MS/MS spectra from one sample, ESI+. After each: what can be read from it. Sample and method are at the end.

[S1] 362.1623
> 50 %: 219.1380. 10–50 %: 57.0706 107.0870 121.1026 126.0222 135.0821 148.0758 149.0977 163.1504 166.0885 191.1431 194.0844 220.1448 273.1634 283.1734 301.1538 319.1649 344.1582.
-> Best ion formula, uncertain: C16H28NO6S+. This ion alone may not settle the call. Eluted at 3.0 min.
Peaks:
57.0706 = C4H9+
126.0222 = C2H8NO3S+
148.0758 = C9H10NO+
191.1431 = C13H19O+ (loss of C3H9NO5S)
194.0844 = C7H16NO3S+ (loss of C9H12O3)
219.1380 = C14H19O2+ (loss of C2H9NO4S)
220.1448 = C14H20O2+•
301.1538 = C14H23NO6+•

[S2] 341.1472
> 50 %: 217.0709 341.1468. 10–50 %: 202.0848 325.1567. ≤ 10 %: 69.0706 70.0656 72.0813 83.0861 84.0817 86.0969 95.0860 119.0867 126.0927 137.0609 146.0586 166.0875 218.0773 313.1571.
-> Best ion formula, uncertain: C17H22N2NaO4+. A better scan would help confirm this. Eluted at 3.0 min.
Peaks:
69.0706 = C5H9+
70.0656 = C4H8N+
72.0813 = C4H10N+
83.0861 = C6H11+
84.0817 = C5H10N+
86.0969 = C5H12N+
95.0860 = C7H11+
119.0867 = C9H11+
137.0609 = C8H9O2+
146.0586 = C7H9NNaO+ (loss of C10H13NO3)
166.0875 = C9H12NO2+ (loss of C8H10NNaO2)
202.0848 = C10H13NNaO2+ (loss of C7H9NO2)
217.0709 = C10H12NNaO3+•
341.1468 = C17H22N2NaO4+ precursor

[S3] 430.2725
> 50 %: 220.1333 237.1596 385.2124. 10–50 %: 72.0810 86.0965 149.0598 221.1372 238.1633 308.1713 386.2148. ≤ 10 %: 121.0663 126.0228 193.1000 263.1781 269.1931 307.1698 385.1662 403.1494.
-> Fragments with one fitting formula: 86.0965 C5H12N+, 72.0810 C4H10N+. Commonly read as 86.0965 (leucine or isoleucine immonium), though other structures fit. Eluted at 3.0 min.

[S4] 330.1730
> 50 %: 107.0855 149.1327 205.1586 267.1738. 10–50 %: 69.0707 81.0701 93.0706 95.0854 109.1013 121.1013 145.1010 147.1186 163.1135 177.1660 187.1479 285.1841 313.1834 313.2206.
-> Best ion formula, uncertain: C16H28NO4S+. A better scan would help confirm this. Eluted at 3.1 min.
Peaks:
69.0707 = C5H9+
81.0701 = C6H9+
93.0706 = C7H9+
95.0854 = C7H11+
107.0855 = C8H11+
109.1013 = C8H13+
121.1013 = C9H13+
145.1010 = C11H13+ (loss of C5H15NO4S)
149.1327 = C11H17+ (loss of C5H11NO4S)
187.1479 = C14H19+ (loss of C2H9NO4S)
205.1586 = C14H21O+ (loss of C2H7NO3S)

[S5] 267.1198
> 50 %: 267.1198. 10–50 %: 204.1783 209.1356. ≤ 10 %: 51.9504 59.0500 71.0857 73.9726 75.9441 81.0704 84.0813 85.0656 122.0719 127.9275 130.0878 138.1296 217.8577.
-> Fragments with one fitting formula: 85.0656 C5H9O+, 81.0704 C6H9+, 71.0857 C5H11+, 59.0500 C3H7O+. Eluted at 3.1 min.

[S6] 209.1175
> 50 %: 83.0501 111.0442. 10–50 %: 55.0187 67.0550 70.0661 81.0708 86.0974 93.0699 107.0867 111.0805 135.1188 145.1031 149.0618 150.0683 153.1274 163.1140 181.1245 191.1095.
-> Fragments with one fitting formula: 107.0867 C8H11+, 93.0699 C7H9+, 86.0974 C5H12N+, 83.0501 C5H7O+, 81.0708 C6H9+, 70.0661 C4H8N+, 67.0550 C5H7+, 55.0187 C3H3O+. Commonly read as 86.0974 (leucine or isoleucine immonium), 70.0661 (proline immonium), though other structures fit. Eluted at 3.1 min.

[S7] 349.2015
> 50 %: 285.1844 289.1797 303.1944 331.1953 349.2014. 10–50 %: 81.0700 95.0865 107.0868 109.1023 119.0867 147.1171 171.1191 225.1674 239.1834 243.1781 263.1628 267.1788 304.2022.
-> Ion C20H29O5+, likely [M+H]+ of C20H28O5; structure open. Eluted at 3.1 min.
Peaks:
81.0700 = C6H9+
95.0865 = C7H11+
107.0868 = C8H11+
109.1023 = C8H13+
119.0867 = C9H11+
147.1171 = C11H15+
263.1628 = C16H23O3+ (loss of C4H6O2)
285.1844 = C19H25O2+ (loss of CH2O2 + H2O)
289.1797 = C18H25O3+ (loss of C2H4O2)
303.1944 = C19H27O3+ (loss of CH2O2)
304.2022 = C19H28O3+•
349.2014 = C20H29O5+ precursor

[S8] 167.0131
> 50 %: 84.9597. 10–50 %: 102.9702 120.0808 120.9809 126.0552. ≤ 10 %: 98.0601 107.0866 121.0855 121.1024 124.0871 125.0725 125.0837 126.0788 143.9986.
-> Probably not a sample metabolite as such: calcium adduct ion, CaC5H7N2O2+. A better scan would help confirm this. Eluted at 3.1 min.

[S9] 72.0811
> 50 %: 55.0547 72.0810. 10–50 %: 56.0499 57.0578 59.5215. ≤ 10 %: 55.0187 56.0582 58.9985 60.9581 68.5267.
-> Ion C4H10N+, likely [M+H]+ of C4H9N; structure open. Eluted at 3.1 min.
Candidates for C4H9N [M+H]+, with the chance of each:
Pyrrolidine, C1CCNC1 (12%)
2,3-dimethylaziridine, CC1NC1C (4%)
2,2-dimethylaziridine, CC1(C)CN1 (4%)
butan-2-imine, CCC(C)=N (3%)
none of these (77%)
Peaks:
55.0547 = C4H7+ (loss of NH3)
56.0499 = C3H6N+ (loss of CH4)
72.0810 = C4H10N+ precursor

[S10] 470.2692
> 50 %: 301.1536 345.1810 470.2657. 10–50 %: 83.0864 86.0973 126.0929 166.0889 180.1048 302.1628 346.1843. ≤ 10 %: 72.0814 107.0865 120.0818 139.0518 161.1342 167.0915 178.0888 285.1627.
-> Fragments with one fitting formula: 120.0818 C8H10N+, 86.0973 C5H12N+, 83.0864 C6H11+. Commonly read as 86.0973 (leucine or isoleucine immonium), though other structures fit. Eluted at 3.1 min.

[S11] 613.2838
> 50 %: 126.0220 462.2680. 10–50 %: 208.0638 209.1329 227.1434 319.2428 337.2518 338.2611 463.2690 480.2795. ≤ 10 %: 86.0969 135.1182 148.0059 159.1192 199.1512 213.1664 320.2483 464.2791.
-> [M+NH4]+ of C26H45NO10S2; a weak lead is 3-Sulfocholyltaurine, CC(CCC(=O)NCCS(=O)(=O)O)C1CCC2C3C(O)CC4CC(OS(=O)(=O)O)CCC4(C)C3CC(O)C12C or something close to it. Likely class: Steroids and steroid derivatives. Eluted at 3.2 min.
Candidates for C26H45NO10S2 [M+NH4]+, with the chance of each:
3-Sulfocholyltaurine, CC(CCC(=O)NCCS(=O)(=O)O)C1CCC2C3C(O)CC4CC(OS(=O)(=O)O)CCC4(C)C3CC(O)C12C (28%)
CC(CCC(=O)NCCS(=O)(=O)O)C1CCC2C3C(OS(=O)(=O)O)CC4CC(O)CCC4(C)C3CC(O)C12C (14%)
CC(CCC(=O)NCCS(=O)(=O)O)C1CCC2C3C(O)CC4CC(O)CCC4(C)C3CC(OS(=O)(=O)O)C12C (in silico) (3%)
none of these (55%)
Peaks:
86.0969 = C5H12N+
126.0220 = C2H8NO3S+
159.1192 = C9H19S+
199.1512 = C12H23S+
208.0638 = C7H14NO4S+
213.1664 = C13H25S+
227.1434 = C16H19O+
338.2611 = C24H34O+•

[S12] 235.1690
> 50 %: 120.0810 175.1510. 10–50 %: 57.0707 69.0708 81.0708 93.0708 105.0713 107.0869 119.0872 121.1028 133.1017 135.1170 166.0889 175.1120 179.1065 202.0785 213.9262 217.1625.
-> Mass differences fit C4H8 to 179.1065. Fragments with one fitting formula: 135.1170 C10H15+, 133.1017 C10H13+, 93.0708 C7H9+, 81.0708 C6H9+, 69.0708 C5H9+, 57.0707 C4H9+. Eluted at 3.2 min.

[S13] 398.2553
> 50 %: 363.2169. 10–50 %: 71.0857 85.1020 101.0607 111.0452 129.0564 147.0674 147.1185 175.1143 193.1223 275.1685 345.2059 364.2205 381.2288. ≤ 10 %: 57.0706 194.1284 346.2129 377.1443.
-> Best ion formula, uncertain: C21H36NO6+. Eluted at 3.2 min.
Candidates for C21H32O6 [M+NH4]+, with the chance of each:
1,11-bis(6-oxooxan-3-yl)undecane-4,8-dione, O=C(CCCC(=O)CCCC1CCC(=O)OC1)CCCC1CCC(=O)OC1 (8%)
1,11-bis(2-oxooxan-3-yl)undecane-4,8-dione, O=C(CCCC(=O)CCCC1CCCOC1=O)CCCC1CCCOC1=O (6%)
1,11-bis(2-oxooxan-4-yl)undecane-4,8-dione, O=C(CCCC(=O)CCCC1CCOC(=O)C1)CCCC1CCOC(=O)C1 (5%)
1,11-bis(6-oxooxan-2-yl)undecane-4,8-dione, O=C(CCCC(=O)CCCC1CCCC(=O)O1)CCCC1CCCC(=O)O1 (5%)
none of these (76%)
Peaks:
57.0706 = C4H9+
71.0857 = C5H11+
85.1020 = C6H13+
101.0607 = C5H9O2+
111.0452 = C6H7O2+
193.1223 = C12H17O2+
345.2059 = C21H29O4+ (loss of 2 H2O + NH3)
363.2169 = C21H31O5+ (loss of H2O + NH3)
381.2288 = C21H33O6+ (loss of NH3)

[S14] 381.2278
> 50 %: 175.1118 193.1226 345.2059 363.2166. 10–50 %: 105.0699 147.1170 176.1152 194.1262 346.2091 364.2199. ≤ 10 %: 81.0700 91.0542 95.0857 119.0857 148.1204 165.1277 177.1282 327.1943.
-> Ion C21H33O6+, likely [M+H]+ of C21H32O6; structure open. Eluted at 3.2 min.
Peaks:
81.0700 = C6H9+
91.0542 = C7H7+
95.0857 = C7H11+
105.0699 = C8H9+
119.0857 = C9H11+
147.1170 = C11H15+
165.1277 = C11H17O+
175.1118 = C12H15O+
177.1282 = C12H17O+
193.1226 = C12H17O2+ (loss of C9H16O4)
327.1943 = C21H27O3+ (loss of 3 H2O)
345.2059 = C21H29O4+ (loss of 2 H2O)
363.2166 = C21H31O5+ (loss of H2O)

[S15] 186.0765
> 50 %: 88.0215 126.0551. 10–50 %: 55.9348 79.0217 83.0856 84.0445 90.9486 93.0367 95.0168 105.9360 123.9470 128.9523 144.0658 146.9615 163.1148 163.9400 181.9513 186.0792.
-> Ion formula C8H12NO4+; adduct and structure open. Some main peaks are unassigned, so the spectrum may be mixed. Eluted at 3.2 min.

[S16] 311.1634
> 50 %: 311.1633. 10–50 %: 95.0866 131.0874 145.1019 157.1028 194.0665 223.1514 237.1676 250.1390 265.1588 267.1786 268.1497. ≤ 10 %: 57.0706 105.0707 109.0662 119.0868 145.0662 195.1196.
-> Best ion formula, uncertain: C20H23O3+. A better scan would help confirm this. Eluted at 3.2 min.

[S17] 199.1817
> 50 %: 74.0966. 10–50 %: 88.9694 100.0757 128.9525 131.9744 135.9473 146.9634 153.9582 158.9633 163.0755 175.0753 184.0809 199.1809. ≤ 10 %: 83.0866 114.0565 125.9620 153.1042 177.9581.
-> Ion C11H23N2O+, likely [M+H]+ of C11H22N2O; structure open. Some main peaks are unassigned, so the spectrum may be mixed. Eluted at 3.2 min.

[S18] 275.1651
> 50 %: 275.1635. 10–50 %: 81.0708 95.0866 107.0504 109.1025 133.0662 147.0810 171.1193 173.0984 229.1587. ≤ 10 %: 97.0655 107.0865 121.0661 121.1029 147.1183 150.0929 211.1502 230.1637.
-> Ion C17H23O3+, likely [M+H]+ of C17H22O3; structure open. A better scan would help confirm this. Eluted at 3.2 min.
Candidates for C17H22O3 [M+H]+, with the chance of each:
Podocarpic acid, CC1(C(=O)O)CCCC2(C)c3cc(O)ccc3CCC12 (43%)
CC1(C(=O)O)CCCC2(C)C3C=CC(=O)C=C3CCC12 (in silico) (3%)
none of these (54%)
Peaks:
81.0708 = C6H9+ (loss of C11H14O3)
95.0866 = C7H11+ (loss of C10H12O3)
97.0655 = C6H9O+ (loss of C11H14O2)
107.0504 = C7H7O+ (loss of C10H16O2)
107.0865 = C8H11+ (loss of C9H12O3)
147.0810 = C10H11O+ (loss of C7H12O2)
229.1587 = C16H21O+ (loss of CH2O2)
275.1635 = C17H23O3+ precursor

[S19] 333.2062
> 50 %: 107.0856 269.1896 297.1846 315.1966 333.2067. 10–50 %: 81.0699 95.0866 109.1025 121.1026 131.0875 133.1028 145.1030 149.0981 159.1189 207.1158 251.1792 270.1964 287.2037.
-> Ion formula C20H29O4+; adduct and structure open. Eluted at 3.2 min.

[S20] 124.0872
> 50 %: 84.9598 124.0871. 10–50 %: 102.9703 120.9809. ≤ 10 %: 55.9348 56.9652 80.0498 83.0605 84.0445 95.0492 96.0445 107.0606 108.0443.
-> Best ion formula, uncertain: C6H10N3+. A better scan would help confirm this. Some main peaks are unassigned, so the spectrum may be mixed. Eluted at 3.2 min.

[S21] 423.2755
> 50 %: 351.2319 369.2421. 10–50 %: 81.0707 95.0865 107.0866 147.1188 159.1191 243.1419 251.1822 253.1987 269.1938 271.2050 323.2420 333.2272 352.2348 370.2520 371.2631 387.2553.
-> Best ion formula, uncertain: C24H39O6+. Eluted at 3.2 min.
Candidates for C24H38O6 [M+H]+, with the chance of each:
CC(C=CC(=O)O)C1CCC2C3C(O)C(O)C4CC(O)CCC4(C)C3CC(O)C12C (11%)
none of these (89%)
Peaks:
81.0707 = C6H9+
95.0865 = C7H11+
107.0866 = C8H11+
271.2050 = C19H27O+ (loss of C5H12O5)
323.2420 = C16H35O6+ (loss of C8H4)
333.2272 = C17H33O6+ (loss of C7H6)
351.2319 = C24H31O2+ (loss of H8O4)
369.2421 = C24H33O3+ (loss of 3 H2O)
370.2520 = C24H34O3+•
387.2553 = C24H35O4+ (loss of 2 H2O)

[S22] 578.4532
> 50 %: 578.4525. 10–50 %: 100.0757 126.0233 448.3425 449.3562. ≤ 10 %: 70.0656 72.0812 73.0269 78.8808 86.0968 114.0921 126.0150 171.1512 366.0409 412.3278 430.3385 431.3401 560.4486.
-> Ion C33H60N3O5+, likely [M+H]+ of C33H59N3O5; structure open. Likely class: Steroids and steroid derivatives. Eluted at 3.2 min.
Candidates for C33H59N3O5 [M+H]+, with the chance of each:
CC(=O)NCCCCNCCCNC(=O)CCC(C)C1CCC2C3C(O)C(O)C4CC(O)CCC4(C)C3CCC12C (47%)
N-acetyl-spermidine-CA, CC(=O)NCCCCNCCCNC(=O)CCC(C)C1CCC2C3C(O)CC4CC(O)CCC4(C)C3CC(O)C12C (4%)
none of these (49%)
Peaks:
70.0656 = C4H8N+
72.0812 = C4H10N+
86.0968 = C5H12N+
100.0757 = C5H10NO+
114.0921 = C6H12NO+
448.3425 = C27H46NO4+ (loss of C6H14N2O)
449.3562 = C30H45N2O+ (loss of C3H15NO4)
578.4525 = C33H60N3O5+ precursor

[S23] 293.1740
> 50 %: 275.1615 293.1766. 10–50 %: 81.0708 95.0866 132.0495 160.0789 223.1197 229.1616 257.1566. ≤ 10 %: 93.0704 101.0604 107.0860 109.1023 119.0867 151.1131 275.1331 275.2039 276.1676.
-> Ion C17H25O4+, likely [M+H]+ of C17H24O4; structure open. Eluted at 3.2 min.

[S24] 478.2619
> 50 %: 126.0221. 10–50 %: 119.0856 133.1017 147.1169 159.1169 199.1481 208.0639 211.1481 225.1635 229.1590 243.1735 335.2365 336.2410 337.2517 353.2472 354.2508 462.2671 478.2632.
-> Ion C26H40NO5S+, likely [M+H-2H2O]+ of C26H43NO7S; structure open. Likely class: Steroids and steroid derivatives. Eluted at 3.2 min.
Candidates, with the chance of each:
CC(CCC(=O)NCCS(=O)(=O)O)C1CCC2C3C=CC4CC(=O)CCC4(C)C3CC(O)C12C as [M+H-H2O]+ (in silico) (7%)
CC(CCC(=O)NCCS(=O)(=O)O)C1CCC2=C3CCC4CC(=O)CCC4(C)C3C=CC21C as [M+H]+ (in silico) (4%)
none of these (89%)
Peaks:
119.0856 = C9H11+
126.0221 = C2H8NO3S+
133.1017 = C10H13+
147.1169 = C11H15+
159.1169 = C12H15+
199.1481 = C15H19+
208.0639 = C7H14NO4S+
211.1481 = C16H19+
225.1635 = C17H21+
229.1590 = C16H21O+
243.1735 = C17H23O+
335.2365 = C24H31O+ (loss of C2H9NO4S)
337.2517 = C24H33O+ (loss of C2H7NO4S)
353.2472 = C24H33O2+ (loss of C2H7NO3S)
478.2632 = C26H40NO5S+ precursor

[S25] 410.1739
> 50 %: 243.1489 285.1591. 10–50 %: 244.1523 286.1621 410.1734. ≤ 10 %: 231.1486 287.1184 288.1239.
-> Best ion formula, uncertain: C19H28N3O5S+. Eluted at 3.2 min.
Peaks:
231.1486 = C14H19N2O+ (loss of C5H9NO4S)
243.1489 = C15H19N2O+ (loss of C4H9NO4S)
285.1591 = C17H21N2O2+ (loss of C2H7NO3S)
410.1734 = C19H28N3O5S+ precursor

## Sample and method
Organism: Mus musculus
Instrument: Q-Exactive
Preparation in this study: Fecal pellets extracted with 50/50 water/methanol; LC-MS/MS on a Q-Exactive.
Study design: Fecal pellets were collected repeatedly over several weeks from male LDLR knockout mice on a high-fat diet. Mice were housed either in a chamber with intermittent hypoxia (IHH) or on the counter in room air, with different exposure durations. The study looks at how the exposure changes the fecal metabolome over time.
Extract: 50/50 water/methanol
Latitude and longitude as deposited: 32.84 N, 117.26 W
Dose: 8 weeks
Treatment: room air control
Cage: 3
Genotype: LDLR knockout
Setting: On counter
Time: collection 16
Material: feces
Medium: high-fat diet
Study: Mouse Fecal Metabolites
Keywords: Mouse, Fecal, Feces
